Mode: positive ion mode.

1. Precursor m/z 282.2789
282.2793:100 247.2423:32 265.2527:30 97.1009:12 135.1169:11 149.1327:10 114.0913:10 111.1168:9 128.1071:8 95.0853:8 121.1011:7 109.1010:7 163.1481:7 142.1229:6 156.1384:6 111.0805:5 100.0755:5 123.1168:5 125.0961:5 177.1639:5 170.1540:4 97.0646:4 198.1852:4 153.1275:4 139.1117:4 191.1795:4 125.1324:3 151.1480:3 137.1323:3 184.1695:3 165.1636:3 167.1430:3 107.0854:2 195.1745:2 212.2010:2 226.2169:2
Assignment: Tentatively the lipid FA 18:1 amide (C18H35NO, [M+H]+). It comes off at 5058 s.
Peak assignments: 282.2793 = C18H36NO+ precursor; 265.2527 = C18H33O+; 247.2423 = C18H31+; 226.2169 = C14H28NO+; 212.2010 = C13H26NO+; 198.1852 = C12H24NO+; 195.1745 = C13H23O+; 184.1695 = C11H22NO+; 170.1540 = C10H20NO+; 167.1430 = C11H19O+; 165.1636 = C12H21+; 156.1384 = C9H18NO+; 153.1275 = C10H17O+; 151.1480 = C11H19+; 149.1327 = C11H17+; 142.1229 = C8H16NO+; 139.1117 = C9H15O+; 137.1323 = C10H17+; 135.1169 = C10H15+; 128.1071 = C7H14NO+; 125.1324 = C9H17+; 125.0961 = C8H13O+; 123.1168 = C9H15+; 121.1011 = C9H13+; 114.0913 = C6H12NO+; 111.1168 = C8H15+; 111.0805 = C7H11O+; 109.1010 = C8H13+; 107.0854 = C8H11+; 100.0755 = C5H10NO+; 97.1009 = C7H13+; 97.0646 = C6H9O+; 95.0853 = C7H11+

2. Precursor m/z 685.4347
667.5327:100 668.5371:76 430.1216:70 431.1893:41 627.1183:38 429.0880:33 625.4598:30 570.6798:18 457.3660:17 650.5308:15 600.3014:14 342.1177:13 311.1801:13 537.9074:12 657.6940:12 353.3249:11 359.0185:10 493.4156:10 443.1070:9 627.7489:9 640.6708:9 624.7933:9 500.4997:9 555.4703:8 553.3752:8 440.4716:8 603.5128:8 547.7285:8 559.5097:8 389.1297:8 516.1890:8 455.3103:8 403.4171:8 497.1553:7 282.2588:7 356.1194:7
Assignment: Composition C42H63NaO4P+; not identified further. This ion alone may not settle the call. It comes off at 5020 s.

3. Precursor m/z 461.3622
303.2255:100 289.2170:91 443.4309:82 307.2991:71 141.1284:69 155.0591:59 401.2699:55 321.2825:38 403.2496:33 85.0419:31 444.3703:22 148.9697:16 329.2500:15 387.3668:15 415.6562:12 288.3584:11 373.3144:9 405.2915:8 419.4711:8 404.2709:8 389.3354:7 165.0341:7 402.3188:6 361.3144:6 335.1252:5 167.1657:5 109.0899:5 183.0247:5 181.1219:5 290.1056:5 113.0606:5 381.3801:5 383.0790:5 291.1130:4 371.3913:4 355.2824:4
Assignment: Ion formula probably C29H49O4+. Some main peaks are unassigned, so the spectrum may be mixed. It comes off at 5055 s.

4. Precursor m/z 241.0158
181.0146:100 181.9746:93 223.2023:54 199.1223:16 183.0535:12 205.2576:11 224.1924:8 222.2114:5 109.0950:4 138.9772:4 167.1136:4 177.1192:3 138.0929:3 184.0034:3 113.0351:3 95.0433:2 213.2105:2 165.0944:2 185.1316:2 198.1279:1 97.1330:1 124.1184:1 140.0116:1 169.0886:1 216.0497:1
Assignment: Likely inorganic or metal-containing ion. A better scan would help confirm this. It comes off at 5010 s.

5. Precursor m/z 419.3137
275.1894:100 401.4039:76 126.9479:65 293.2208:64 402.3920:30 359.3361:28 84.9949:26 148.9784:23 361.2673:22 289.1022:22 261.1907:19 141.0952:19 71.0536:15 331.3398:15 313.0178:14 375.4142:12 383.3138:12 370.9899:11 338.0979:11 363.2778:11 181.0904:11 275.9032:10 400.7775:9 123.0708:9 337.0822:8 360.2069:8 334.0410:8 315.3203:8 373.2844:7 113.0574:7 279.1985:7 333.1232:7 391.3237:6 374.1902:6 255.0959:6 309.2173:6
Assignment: Ion formula probably C26H43O4+. A better scan would help confirm this. Some main peaks are unassigned, so the spectrum may be mixed. It comes off at 5011 s.

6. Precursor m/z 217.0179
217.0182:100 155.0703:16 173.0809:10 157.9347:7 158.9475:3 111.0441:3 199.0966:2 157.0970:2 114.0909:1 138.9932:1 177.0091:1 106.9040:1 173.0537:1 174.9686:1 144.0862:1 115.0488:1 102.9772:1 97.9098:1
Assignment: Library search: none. No formula scored well. Small ions: 111.0441 C6H7O2+. It comes off at 5021 s.

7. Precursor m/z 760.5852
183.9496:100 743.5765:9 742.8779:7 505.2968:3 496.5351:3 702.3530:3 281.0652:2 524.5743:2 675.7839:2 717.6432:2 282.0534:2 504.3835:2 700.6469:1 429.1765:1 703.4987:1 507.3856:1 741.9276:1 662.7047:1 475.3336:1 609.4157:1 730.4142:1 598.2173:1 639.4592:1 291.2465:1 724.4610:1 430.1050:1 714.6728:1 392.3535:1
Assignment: Ion formula probably C42H83NO8P+. Some main peaks are unassigned, so the spectrum may be mixed. It comes off at 5017 s.

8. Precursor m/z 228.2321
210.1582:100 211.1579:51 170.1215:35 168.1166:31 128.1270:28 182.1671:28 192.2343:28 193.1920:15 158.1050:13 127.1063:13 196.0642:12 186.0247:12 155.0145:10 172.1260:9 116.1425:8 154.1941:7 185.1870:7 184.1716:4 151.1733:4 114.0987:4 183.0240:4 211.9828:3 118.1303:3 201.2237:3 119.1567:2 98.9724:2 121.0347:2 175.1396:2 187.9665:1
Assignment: Ion formula probably C14H30NO+. Some main peaks are unassigned, so the spectrum may be mixed. It comes off at 5033 s.

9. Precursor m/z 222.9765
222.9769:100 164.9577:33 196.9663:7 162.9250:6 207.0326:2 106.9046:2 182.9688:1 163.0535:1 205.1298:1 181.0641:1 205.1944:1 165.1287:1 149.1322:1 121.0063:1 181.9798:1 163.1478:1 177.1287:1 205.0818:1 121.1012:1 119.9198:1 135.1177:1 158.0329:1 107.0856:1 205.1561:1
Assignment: Likely inorganic or metal-containing ion. It comes off at 5025 s.

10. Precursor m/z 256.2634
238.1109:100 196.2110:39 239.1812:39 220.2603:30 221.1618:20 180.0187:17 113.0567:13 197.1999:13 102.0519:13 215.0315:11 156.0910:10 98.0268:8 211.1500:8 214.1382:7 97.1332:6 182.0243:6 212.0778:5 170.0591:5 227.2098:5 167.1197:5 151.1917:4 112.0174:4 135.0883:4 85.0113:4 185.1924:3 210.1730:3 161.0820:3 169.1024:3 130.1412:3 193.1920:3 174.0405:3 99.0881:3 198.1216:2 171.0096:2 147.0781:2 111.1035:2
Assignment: Ion formula probably C16H34NO+. A better scan would help confirm this. Some main peaks are unassigned, so the spectrum may be mixed. It comes off at 5036 s.

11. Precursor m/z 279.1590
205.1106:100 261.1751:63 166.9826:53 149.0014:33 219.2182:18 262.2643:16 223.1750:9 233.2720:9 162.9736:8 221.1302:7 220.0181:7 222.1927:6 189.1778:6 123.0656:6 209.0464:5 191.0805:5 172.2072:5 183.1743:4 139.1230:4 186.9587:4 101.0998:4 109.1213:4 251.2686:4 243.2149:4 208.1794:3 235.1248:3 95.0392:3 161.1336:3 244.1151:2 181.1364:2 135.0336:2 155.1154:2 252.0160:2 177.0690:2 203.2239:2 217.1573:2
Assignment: Composition C16H23O4+; not identified further. A better scan would help confirm this. Some main peaks are unassigned, so the spectrum may be mixed. It comes off at 5052 s.

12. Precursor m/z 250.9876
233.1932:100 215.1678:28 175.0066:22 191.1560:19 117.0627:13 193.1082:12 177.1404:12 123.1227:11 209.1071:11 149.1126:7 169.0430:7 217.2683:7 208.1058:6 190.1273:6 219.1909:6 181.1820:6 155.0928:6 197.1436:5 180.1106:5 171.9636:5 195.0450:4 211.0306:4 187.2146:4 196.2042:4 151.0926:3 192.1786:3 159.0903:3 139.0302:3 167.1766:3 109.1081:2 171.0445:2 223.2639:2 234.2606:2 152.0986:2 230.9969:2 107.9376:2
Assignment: Likely inorganic or metal-containing ion. A better scan would help confirm this. It comes off at 5034 s.

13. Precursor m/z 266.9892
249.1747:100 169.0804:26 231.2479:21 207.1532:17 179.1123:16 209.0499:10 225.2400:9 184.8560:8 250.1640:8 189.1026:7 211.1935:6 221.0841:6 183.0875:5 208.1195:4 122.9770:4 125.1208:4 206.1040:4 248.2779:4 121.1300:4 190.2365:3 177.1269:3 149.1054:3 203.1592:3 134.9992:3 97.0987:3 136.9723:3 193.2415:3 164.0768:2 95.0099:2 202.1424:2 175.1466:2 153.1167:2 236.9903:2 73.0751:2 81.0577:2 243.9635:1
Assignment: Likely inorganic or metal-containing ion. A better scan would help confirm this. It comes off at 5041 s.

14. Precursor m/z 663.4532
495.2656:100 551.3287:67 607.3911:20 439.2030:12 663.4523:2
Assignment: [M+H]+ of C42H63O4P; best candidate, uncertain: Tris(2,4-di-tert-butylphenyl)phosphate, CC(C)(C)c1ccc(OP(=O)(Oc2ccc(C(C)(C)C)cc2C(C)(C)C)Oc2ccc(C(C)(C)C)cc2C(C)(C)C)c(C(C)(C)C)c1. Class: Organic phosphoric acids and derivatives. It comes off at 5015 s.
Peak assignments: 663.4523 = C42H64O4P+ precursor; 607.3911 = C38H56O4P+; 551.3287 = C34H48O4P+; 495.2656 = C30H40O4P+; 439.2030 = C26H32O4P+
Possible structures for C42H63O4P [M+H]+ (probability): Tris(2,4-di-tert-butylphenyl)phosphate, CC(C)(C)c1ccc(OP(=O)(Oc2ccc(C(C)(C)C)cc2C(C)(C)C)Oc2ccc(C(C)(C)C)cc2C(C)(C)C)c(C(C)(C)C)c1, p=54%; tris(3,5-ditert-butylphenyl) phosphate, CC(C)(C)c1cc(OP(=O)(Oc2cc(C(C)(C)C)cc(C(C)(C)C)c2)Oc2cc(C(C)(C)C)cc(C(C)(C)C)c2)cc(C(C)(C)C)c1, p=4%; not listed, p=42%

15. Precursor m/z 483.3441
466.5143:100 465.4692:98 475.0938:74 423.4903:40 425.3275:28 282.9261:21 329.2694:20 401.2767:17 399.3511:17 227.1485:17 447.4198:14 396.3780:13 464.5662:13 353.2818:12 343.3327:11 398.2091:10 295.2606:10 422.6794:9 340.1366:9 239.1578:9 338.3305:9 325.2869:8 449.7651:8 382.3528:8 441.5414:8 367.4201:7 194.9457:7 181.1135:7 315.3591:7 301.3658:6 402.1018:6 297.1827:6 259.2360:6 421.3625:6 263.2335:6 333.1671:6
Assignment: Ion formula probably C29H48NaO4+. This ion alone may not settle the call. It comes off at 4999 s.

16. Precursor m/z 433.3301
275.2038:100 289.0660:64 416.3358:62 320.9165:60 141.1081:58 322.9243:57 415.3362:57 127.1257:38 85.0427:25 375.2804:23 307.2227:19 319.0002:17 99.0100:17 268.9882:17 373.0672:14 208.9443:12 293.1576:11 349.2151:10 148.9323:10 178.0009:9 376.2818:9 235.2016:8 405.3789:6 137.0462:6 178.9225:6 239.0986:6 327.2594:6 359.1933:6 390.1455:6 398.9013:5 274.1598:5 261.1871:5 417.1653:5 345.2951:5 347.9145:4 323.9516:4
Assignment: Ion formula probably C27H45O4+. A better scan would help confirm this. Some main peaks are unassigned, so the spectrum may be mixed. It comes off at 5009 s.

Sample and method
Organism or sample type: Homo sapiens
Acquired on: LTQ Orbitrap Velos
Time: 0 hours
Treatment: MERS-CoV delta4b mutant infection
Method: lipidomics, positive mode
Material: Calu-3 2B4 cells
Dataset: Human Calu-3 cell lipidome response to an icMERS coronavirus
